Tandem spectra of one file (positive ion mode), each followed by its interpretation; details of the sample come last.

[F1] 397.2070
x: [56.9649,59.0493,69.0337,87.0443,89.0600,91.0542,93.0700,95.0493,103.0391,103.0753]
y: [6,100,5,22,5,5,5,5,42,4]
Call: Ranked ion formulas (unconfirmed): C17H33O10+ 0.71. If right, neutral C17H32O10, [M+H]+. If C17H33O10+: fragment formulas: 103.0391 C4H7O3+, 95.0493 C6H7O+, 93.0700 C7H9+, 91.0542 C7H7+, 89.0600 C4H9O2+, 87.0443 C4H7O2+, 69.0337 C4H5O+, 59.0493 C3H7O+. CE 80.

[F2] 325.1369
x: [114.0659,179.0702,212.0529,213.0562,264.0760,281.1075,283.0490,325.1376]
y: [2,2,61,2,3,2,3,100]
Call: Ranked ion formulas (unconfirmed): C19H21N2OS+ 0.11. CE 20.

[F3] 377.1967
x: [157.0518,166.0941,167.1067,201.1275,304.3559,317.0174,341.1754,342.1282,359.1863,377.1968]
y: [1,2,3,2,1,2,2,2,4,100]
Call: Composition C21H29O6+; not identified further. This ion alone may not settle the call. CE 10.

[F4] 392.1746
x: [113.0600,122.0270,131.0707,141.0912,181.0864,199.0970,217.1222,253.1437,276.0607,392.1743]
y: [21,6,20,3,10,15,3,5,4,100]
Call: By mass alone: 141.0912 C8H13O2+, 131.0707 C6H11O3+, 113.0600 C6H9O2+. Ranked ion formulas (unconfirmed): C17H30NO7S+ 0.19. CE 10.

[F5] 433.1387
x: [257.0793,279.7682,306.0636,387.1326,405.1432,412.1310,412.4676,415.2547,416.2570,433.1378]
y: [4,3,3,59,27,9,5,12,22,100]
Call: Losses from the precursor: CO to 405.1432, CH2O2 to 387.1326. CE 10.

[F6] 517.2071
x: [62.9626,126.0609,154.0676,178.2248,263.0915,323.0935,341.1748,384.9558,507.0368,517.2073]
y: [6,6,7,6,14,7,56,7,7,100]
label: [null,null,null,null,"C14H15O5+",null,"C21H25O4+",null,null,"C27H33O10+ precursor"]
Call: Best ion formula, uncertain: C27H33O10+. Confidence 0.55. CE 10.

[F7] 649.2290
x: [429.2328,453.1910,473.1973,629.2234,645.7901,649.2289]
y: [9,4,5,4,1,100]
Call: Losses from the precursor: HF to 629.2234, C6H8O6 to 473.1973. CE 10.

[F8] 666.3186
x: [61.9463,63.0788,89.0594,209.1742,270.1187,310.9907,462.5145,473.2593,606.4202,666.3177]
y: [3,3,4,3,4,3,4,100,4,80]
label: [null,null,null,null,"C9H20NO8+",null,null,"C20H41O12+",null,"C26H52NO18+ precursor"]
Call: Likely formula C26H48O18 ([M+NH4]+, ion C26H52NO18+). A better scan would help confirm this. Confidence 0.89. CE 10.
Structure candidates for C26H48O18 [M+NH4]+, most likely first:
  O=C(COCCOCCOCCOCCOCCOCCOCCOCCOCCO)OC1OC(C(=O)O)C(O)C(O)C1O (in silico) 0.07
  O=C(O)COCCOCCOCCOCCOCCOCCOCCOCCOCCOC1OC(C(=O)O)C(O)C(O)C1O (in silico) 0.03
  not listed 0.90

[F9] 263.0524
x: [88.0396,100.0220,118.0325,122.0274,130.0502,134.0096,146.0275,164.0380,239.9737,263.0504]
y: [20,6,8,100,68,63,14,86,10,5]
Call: Losses from the precursor: C5H7NO3 to 134.0096. Ranked ion formulas (unconfirmed): C9H15N2O3S2+ 0.58. If right, neutral C9H14N2O3S2, [M+H]+. If C9H15N2O3S2+: assigned ions: 164.0380 C5H10NO3S+, 146.0275 C5H8NO2S+, 134.0096 C4H8NS2+, 130.0502 C5H8NO3+, 122.0274 C3H8NO2S+, 118.0325 C4H8NOS+, 100.0220 C4H6NS+, 88.0396 C3H6NO2+. CE 15.

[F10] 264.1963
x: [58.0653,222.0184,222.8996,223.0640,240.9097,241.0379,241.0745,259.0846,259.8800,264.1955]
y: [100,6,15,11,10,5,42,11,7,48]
label: ["C3H8N+",null,null,null,null,null,null,null,null,"C16H26NO2+ precursor"]
Call: [M+H]+ of C16H25NO2; a weak lead is Tramadol, COc1cccc(C2(O)CCCCC2CN(C)C)c1 or something close to it. Confidence 0.61. CE 15.
Structure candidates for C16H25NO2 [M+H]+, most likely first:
  Tramadol, COc1cccc(C2(O)CCCCC2CN(C)C)c1 0.44
  Desvenlafaxine, CN(C)CC(c1ccc(O)cc1)C1(O)CCCCC1 0.15
  CC1CCCC(CN(C)C)C1(O)c1cccc(O)c1 0.05
  CC1CCC(CN(C)C)C(O)(c2cccc(O)c2)C1 0.03
  not listed 0.33

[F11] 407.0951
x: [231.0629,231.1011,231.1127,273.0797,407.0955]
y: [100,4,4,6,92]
label: ["C11H12NaO4+","C14H15O3+",null,null,"C17H20NaO10+ precursor"]
Call: Best ion formula, uncertain: C17H20NaO10+. This ion alone may not settle the call. Confidence 0.80. CE 15.

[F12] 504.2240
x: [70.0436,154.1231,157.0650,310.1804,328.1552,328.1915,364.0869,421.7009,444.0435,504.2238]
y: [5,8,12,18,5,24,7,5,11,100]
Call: Losses from the precursor: C6H8O6 to 328.1915. By mass alone: 154.1231 C9H16NO+. Ranked ion formulas (unconfirmed): C26H34NO9+ 0.23. CE 15.

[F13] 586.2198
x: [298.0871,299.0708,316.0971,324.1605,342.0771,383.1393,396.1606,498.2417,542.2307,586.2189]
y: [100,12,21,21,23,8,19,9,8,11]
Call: Ranked ion formulas (unconfirmed): C27H37N3NaO8S+ 0.13. CE 25.

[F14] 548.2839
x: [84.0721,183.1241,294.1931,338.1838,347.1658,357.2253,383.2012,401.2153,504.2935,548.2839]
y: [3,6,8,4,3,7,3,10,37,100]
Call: Losses from the precursor: CO2 to 504.2935. CE 25.

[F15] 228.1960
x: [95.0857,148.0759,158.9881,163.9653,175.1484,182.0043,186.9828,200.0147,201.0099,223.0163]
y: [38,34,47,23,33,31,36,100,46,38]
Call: Composition C13H26NO2+; not identified further. CE 20.

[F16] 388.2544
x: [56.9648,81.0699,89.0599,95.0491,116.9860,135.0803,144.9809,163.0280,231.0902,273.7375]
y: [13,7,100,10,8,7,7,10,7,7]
label: [null,"C6H9+","C4H9O2+ from *CCOCCO","C6H7O+",null,"C9H11O+",null,null,null,null]
Call: [M+NH4]+ of C16H34O9, probably Octaethylene glycol, OCCOCCOCCOCCOCCOCCOCCOCCO. Confidence 0.83. CE 50.
Structure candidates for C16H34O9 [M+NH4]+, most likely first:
  Octaethylene glycol, OCCOCCOCCOCCOCCOCCOCCOCCO 0.83
  not listed 0.17

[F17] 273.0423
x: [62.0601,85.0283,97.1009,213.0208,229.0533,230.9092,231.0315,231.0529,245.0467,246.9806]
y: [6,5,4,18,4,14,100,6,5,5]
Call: Losses from the precursor: C2H2O to 231.0315, C2H4O2 to 213.0208. By mass alone: 85.0283 C4H5O2+, 62.0601 C2H8NO+. CE 20.

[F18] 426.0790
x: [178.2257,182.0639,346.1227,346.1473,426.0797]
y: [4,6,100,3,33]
label: [null,"C9H12NOS+","C17H20N3O3S+",null,"C17H20N3O6S2+ precursor"]
Call: Best ion formula, uncertain: C17H20N3O6S2+. A better scan would help confirm this. Confidence 0.73. CE 20.

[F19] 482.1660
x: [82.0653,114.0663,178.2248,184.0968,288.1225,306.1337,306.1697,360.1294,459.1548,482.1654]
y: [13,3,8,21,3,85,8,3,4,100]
label: ["C5H8N+",null,null,"C9H14NO3+",null,"C16H20NO5+","C17H24NO4+",null,null,"C22H28NO11+ precursor"]
Call: Likely formula C22H27NO11 ([M+H]+, ion C22H28NO11+). Confidence 0.82. CE 20.

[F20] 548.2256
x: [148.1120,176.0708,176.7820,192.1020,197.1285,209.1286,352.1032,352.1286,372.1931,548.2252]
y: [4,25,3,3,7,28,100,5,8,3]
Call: Ranked ion formulas (unconfirmed): C21H39N3NaO10S+ 0.21. CE 20.

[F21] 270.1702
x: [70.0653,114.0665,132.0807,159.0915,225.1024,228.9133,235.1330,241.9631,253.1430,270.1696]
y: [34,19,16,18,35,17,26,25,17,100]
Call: Best ion formula, uncertain: C14H24NO4+. CE 25.

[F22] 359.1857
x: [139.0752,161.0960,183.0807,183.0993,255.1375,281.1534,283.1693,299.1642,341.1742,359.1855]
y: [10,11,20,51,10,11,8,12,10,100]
label: ["C8H11O2+","C11H13O+","C13H11O+",null,"C17H19O2+","C19H21O2+","C19H23O2+","C19H23O3+",null,"C21H27O5+ precursor"]
Call: Likely formula C21H26O5 ([M+H]+, ion C21H27O5+). Confidence 0.90. CE 25.
Structure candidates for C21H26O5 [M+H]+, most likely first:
  prednisone, CC12C=CC(=O)C=C1CCC1C2C(=O)CC2(C)C1CCC2(O)C(=O)CO 0.09
  CC12C=CC(=O)C=C1CCC1C2C(=O)CC2(C)C1CCC2(O)C(O)=CO 0.07
  not listed 0.84

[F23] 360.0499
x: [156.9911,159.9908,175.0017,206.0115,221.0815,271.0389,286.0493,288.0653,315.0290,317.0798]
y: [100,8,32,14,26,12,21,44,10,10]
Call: Losses from the precursor: C2H2O3 to 286.0493. CE 25.

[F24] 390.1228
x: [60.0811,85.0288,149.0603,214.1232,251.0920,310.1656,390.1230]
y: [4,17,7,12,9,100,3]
label: ["C3H10N+","C4H5O2+","C9H9O2+","C14H16NO+","C13H15O5+","C16H24NO5+","C16H24NO8S+ precursor"]
Call: Likely formula C16H23NO8S ([M+H]+, ion C16H24NO8S+). Confidence 0.88. CE 25.
Structure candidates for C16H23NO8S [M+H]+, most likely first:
  C[N+](C)(C)CC(CC(=O)[O-])OC(=O)CCc1cccc(OS(=O)(=O)O)c1 (in silico) 0.16
  not listed 0.84

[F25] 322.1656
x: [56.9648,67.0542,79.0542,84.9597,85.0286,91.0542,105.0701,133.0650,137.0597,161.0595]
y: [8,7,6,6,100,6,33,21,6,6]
label: [null,"C5H7+","C6H7+",null,"C4H5O2+","C7H7+","C8H9+","C9H9O+","C8H9O2+","C10H9O2+"]
Call: Best ion formula, uncertain: C17H24NO5+. Confidence 0.89. CE 60.

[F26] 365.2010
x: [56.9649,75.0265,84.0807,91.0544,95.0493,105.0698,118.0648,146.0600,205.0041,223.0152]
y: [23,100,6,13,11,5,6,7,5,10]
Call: By mass alone: 146.0600 C9H8NO+, 105.0698 C8H9+, 95.0493 C6H7O+, 91.0544 C7H7+, 84.0807 C5H10N+. Ranked ion formulas (unconfirmed): C18H29N4O2S+ 0.17. CE 80.

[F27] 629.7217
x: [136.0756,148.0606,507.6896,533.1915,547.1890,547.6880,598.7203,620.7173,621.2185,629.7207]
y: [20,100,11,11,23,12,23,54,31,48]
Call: By mass alone: 148.0606 C5H10NO4+, 136.0756 C8H10NO+. Commonly read as 136.0756 (tyrosine immonium), though other structures fit. CE 10.

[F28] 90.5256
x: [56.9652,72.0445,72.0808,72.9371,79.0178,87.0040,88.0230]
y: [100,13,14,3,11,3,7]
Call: Unassigned. CE 15.

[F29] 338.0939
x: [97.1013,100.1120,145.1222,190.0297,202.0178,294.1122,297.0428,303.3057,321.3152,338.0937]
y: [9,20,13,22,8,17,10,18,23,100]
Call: Best ion formula, uncertain: C14H18NaO8+. What was isolated is the M+1 isotope of that ion. CE 20.

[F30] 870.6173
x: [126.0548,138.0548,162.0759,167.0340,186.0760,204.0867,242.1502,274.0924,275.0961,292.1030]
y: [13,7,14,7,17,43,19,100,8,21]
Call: By mass alone: 138.0548 C7H8NO2+, 126.0548 C6H8NO2+. CE 20.

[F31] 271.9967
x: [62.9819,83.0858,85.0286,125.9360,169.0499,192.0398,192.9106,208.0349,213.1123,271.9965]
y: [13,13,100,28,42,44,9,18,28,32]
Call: Losses from the precursor: SO3 to 192.0398. By mass alone: 85.0286 C4H5O2+. CE 25.

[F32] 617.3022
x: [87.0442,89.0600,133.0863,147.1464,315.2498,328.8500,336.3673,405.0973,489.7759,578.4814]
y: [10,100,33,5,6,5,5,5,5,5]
label: ["C4H7O2+","C4H9O2+","C6H13O3+",null,null,null,null,null,null,null]
Call: Best ion formula, uncertain: C26H49O16+. Confidence 0.69. CE 40.

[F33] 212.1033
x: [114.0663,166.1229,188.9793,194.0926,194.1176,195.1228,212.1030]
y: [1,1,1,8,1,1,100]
label: ["C4H8N3O+",null,null,"C9H12N3O2+",null,null,"C9H14N3O3+ precursor"]
Call: Best ion formula, uncertain: C9H14N3O3+. Confidence 0.84. CE 15.

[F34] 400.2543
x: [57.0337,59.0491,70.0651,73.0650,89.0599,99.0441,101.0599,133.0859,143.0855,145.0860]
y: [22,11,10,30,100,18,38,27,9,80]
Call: Ranked ion formulas (unconfirmed): C17H38NO9+ 0.55. If C17H38NO9+: main product ions: 145.0860 C7H13O3+, 143.0855 C11H11+, 133.0859 C6H13O3+, 101.0599 C5H9O2+, 99.0441 C5H7O2+, 89.0599 C4H9O2+, 73.0650 C4H9O+, 59.0491 C3H7O+, 57.0337 C3H5O+. CE 40.

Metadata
Organism listed for the study: Homo sapiens
Title: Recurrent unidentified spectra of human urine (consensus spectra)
